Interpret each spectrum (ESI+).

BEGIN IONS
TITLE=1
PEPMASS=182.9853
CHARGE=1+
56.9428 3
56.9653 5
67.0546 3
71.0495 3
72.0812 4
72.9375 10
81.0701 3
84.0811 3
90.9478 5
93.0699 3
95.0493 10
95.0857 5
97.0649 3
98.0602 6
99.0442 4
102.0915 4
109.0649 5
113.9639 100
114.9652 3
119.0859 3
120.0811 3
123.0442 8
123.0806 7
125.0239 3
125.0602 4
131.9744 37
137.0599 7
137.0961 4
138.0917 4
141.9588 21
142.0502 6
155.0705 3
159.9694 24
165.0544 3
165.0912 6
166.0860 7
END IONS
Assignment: Probably not a sample metabolite as such: iron adduct ion, FeC5H7N2O2+. A better scan would help confirm this. Eluted at 0.6 min.

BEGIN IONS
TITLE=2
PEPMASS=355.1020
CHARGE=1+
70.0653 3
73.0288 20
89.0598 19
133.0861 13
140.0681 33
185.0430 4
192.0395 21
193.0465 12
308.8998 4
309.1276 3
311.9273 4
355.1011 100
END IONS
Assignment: Tentative composition C14H20NaO9+. Eluted at 0.6 min.
Peaks: 73.0288 C3H5O2+; 89.0598 C4H9O2+; 133.0861 C6H13O3+; 185.0430 C6H10NaO5+; 193.0465 C8H10NaO4+; 355.1011 C14H20NaO9+ precursor

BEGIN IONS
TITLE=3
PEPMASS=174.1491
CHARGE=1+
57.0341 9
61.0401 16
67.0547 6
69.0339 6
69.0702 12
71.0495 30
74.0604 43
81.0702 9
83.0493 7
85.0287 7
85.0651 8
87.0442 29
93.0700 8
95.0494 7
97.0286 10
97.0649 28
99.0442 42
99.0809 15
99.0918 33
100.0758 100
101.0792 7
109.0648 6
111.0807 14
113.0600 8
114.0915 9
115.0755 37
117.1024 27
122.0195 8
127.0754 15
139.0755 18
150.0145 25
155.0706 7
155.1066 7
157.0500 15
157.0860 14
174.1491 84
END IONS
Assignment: C9H20NO2+; most likely C9H19NO2 as [M+H]+. No structure assigned. Eluted at 0.6 min.
Peaks: 57.0341 C3H5O+; 67.0547 C5H7+; 69.0339 C4H5O+; 69.0702 C5H9+; 71.0495 C4H7O+; 74.0604 C3H8NO+; 81.0702 C6H9+; 83.0493 C5H7O+; 85.0287 C4H5O2+; 85.0651 C5H9O+; 87.0442 C4H7O2+; 93.0700 C7H9+; 95.0494 C6H7O+; 97.0649 C6H9O+; 99.0809 C6H11O+; 100.0758 C5H10NO+; 111.0807 C7H11O+; 114.0915 C6H12NO+; 115.0755 C6H11O2+; 174.1491 C9H20NO2+ precursor
Structure candidates, most likely first: CC1(C)CC(O)CC(C)(C)N1O as [M+H]+: 0.23; 4-Hydroxynonenal, CCCCCC(O)C=CC=O as [M+NH4]+: 0.04; other: 0.73

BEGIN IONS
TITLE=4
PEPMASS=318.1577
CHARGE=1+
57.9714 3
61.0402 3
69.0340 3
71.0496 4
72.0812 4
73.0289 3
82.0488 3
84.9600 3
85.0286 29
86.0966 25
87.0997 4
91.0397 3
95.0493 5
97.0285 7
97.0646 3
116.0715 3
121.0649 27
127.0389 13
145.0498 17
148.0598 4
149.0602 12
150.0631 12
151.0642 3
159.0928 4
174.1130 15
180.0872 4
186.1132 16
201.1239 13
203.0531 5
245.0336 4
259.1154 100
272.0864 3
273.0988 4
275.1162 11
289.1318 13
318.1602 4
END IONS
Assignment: By mass alone: 86.0966 C5H12N+, 85.0286 C4H5O2+. Eluted at 0.6 min.

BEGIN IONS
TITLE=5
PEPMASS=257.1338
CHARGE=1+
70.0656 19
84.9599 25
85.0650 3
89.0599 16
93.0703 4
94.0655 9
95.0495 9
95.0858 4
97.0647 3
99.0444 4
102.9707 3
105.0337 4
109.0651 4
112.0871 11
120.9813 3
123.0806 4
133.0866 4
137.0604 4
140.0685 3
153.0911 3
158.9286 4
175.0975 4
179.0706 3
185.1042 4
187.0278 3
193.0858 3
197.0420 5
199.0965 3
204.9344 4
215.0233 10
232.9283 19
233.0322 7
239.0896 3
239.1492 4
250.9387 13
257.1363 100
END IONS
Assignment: By mass alone: 95.0858 C7H11+, 94.0655 C6H8N+, 93.0703 C7H9+, 89.0599 C4H9O2+, 70.0656 C4H8N+. Eluted at 0.6 min.

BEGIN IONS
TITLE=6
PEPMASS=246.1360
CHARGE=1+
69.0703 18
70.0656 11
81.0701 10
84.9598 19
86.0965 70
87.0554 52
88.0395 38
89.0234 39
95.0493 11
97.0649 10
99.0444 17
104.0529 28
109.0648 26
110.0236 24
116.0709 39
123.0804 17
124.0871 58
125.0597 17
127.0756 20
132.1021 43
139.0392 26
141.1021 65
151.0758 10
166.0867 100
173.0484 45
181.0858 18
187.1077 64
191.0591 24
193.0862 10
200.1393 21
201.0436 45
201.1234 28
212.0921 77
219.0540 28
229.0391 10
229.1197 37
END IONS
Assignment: By mass alone: 87.0554 C3H7N2O+, 86.0965 C5H12N+, 81.0701 C6H9+, 70.0656 C4H8N+, 69.0703 C5H9+. Eluted at 0.6 min.

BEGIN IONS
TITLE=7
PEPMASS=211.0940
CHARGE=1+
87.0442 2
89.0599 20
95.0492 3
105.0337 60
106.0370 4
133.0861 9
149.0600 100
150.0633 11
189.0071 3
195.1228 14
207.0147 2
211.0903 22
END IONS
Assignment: Composition C9H16NaO4+; not identified further. This ion alone may not settle the call. Eluted at 0.6 min.

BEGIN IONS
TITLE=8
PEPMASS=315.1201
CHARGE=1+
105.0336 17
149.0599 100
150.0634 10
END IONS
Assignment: Tentatively Diethylene glycol dibenzoate, O=C(OCCOCCOC(=O)c1ccccc1)c1ccccc1 (C18H18O5, [M+H]+). A better scan would help confirm this. Eluted at 0.6 min.
Peaks: 105.0336 C7H5O+; 149.0599 C9H9O2+
Structure candidates for C18H18O5 [M+H]+, most likely first: Diethylene glycol dibenzoate, O=C(OCCOCCOC(=O)c1ccccc1)c1ccccc1: 0.51; other: 0.49

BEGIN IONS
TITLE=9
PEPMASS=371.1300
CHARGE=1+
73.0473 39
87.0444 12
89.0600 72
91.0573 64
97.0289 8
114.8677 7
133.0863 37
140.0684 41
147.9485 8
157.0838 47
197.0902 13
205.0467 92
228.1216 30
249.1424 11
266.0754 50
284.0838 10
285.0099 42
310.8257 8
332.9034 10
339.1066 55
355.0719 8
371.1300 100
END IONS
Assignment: By mass alone: 89.0600 C4H9O2+, 87.0444 C4H7O2+. Eluted at 0.6 min.

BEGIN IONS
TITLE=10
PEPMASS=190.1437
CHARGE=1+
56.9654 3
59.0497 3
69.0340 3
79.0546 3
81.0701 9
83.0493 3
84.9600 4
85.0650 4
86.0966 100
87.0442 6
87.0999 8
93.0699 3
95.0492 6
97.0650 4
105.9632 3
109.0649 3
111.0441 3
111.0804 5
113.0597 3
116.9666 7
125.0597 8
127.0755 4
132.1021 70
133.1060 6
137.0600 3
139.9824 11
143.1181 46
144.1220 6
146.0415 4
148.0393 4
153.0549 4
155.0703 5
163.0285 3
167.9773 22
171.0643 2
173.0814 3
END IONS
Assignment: Tentative composition C9H20NO3+. Eluted at 0.6 min.
Peaks: 81.0701 C6H9+; 86.0966 C5H12N+; 87.0442 C4H7O2+; 95.0492 C6H7O+; 111.0804 C7H11O+; 132.1021 C6H14NO2+

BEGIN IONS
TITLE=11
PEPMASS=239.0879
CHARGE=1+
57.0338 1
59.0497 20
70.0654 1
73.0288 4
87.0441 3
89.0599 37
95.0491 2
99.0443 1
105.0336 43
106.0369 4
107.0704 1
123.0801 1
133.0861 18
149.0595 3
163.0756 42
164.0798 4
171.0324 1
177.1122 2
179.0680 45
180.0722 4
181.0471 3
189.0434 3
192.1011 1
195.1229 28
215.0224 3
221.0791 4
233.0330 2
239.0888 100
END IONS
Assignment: Tentative composition C10H16NaO5+. A better scan would help confirm this. Eluted at 0.6 min.
Peaks: 59.0497 C3H7O+; 73.0288 C3H5O2+; 87.0441 C4H7O2+; 89.0599 C4H9O2+; 95.0491 C6H7O+; 105.0336 C7H5O+; 133.0861 C6H13O3+; 149.0595 C9H9O2+; 163.0756 C10H11O2+; 179.0680 C8H12NaO3+; 181.0471 C7H10NaO4+; 221.0791 C10H14NaO4+; 239.0888 C10H16NaO5+ precursor

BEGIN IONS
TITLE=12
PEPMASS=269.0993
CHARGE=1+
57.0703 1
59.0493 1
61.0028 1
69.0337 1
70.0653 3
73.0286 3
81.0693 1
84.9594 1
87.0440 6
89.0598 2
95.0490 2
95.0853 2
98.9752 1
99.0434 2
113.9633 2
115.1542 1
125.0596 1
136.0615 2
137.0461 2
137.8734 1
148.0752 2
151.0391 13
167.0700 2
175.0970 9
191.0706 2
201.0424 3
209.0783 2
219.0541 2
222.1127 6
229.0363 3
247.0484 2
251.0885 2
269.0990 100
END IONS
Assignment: Neutral losses: H2O to 251.0885, C2H4O2 to 209.0783. By mass alone: 95.0853 C7H11+, 89.0598 C4H9O2+, 87.0440 C4H7O2+, 73.0286 C3H5O2+, 70.0653 C4H8N+, 59.0493 C3H7O+, 57.0703 C4H9+. Eluted at 0.6 min.

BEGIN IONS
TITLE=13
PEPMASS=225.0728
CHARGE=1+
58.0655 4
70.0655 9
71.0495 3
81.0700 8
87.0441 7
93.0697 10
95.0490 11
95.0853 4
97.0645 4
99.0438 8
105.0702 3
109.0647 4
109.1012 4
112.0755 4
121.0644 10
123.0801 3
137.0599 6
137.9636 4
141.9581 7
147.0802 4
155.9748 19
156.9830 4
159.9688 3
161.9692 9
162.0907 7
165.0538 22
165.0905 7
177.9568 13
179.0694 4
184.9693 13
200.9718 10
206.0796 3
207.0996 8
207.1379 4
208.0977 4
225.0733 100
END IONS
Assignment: By mass alone: 95.0853 C7H11+, 93.0697 C7H9+, 87.0441 C4H7O2+, 81.0700 C6H9+. Eluted at 0.7 min.

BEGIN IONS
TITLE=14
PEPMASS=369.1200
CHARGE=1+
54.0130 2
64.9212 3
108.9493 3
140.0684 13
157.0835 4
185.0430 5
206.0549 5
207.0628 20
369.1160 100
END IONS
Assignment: Formula candidates: C18H17N4O5+ 0.14. Eluted at 0.7 min.

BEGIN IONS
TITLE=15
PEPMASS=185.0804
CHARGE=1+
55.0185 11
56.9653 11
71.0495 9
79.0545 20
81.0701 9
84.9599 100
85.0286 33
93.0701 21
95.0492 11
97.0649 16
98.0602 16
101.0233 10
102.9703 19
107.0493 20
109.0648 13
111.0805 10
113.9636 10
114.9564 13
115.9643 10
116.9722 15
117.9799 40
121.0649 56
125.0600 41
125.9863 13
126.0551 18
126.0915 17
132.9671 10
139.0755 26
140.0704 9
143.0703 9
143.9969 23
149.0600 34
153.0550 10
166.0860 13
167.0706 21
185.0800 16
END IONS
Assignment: C9H13O4+; most likely C9H12O4 as [M+H]+. No structure assigned. Eluted at 0.7 min.
Peaks: 55.0185 C3H3O+; 71.0495 C4H7O+; 79.0545 C6H7+; 81.0701 C6H9+; 85.0286 C4H5O2+; 93.0701 C7H9+; 95.0492 C6H7O+; 97.0649 C6H9O+; 101.0233 C4H5O3+; 107.0493 C7H7O+; 109.0648 C7H9O+; 111.0805 C7H11O+; 121.0649 C8H9O+; 125.0600 C7H9O2+; 139.0755 C8H11O2+; 143.0703 C7H11O3+; 149.0600 C9H9O2+; 153.0550 C8H9O3+; 167.0706 C9H11O3+; 185.0800 C9H13O4+ precursor

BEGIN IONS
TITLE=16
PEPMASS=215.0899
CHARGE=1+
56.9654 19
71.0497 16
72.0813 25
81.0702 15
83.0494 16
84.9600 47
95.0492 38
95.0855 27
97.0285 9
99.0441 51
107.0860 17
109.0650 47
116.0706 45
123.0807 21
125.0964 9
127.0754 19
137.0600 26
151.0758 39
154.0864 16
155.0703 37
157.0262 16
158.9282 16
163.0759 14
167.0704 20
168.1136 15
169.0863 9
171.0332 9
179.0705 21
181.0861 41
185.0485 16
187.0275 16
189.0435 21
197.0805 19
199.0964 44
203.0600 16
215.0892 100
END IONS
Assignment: Neutral losses: H2O to 197.0805. By mass alone: 107.0860 C8H11+, 95.0855 C7H11+, 81.0702 C6H9+, 72.0813 C4H10N+. Eluted at 0.7 min.

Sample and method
Sample origin: Homo sapiens
Mass spectrometer: Q Exactive
Material: oral cavity swab
Extract: ethanol-water (9:1)
Method: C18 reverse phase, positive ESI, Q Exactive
Time: day 5
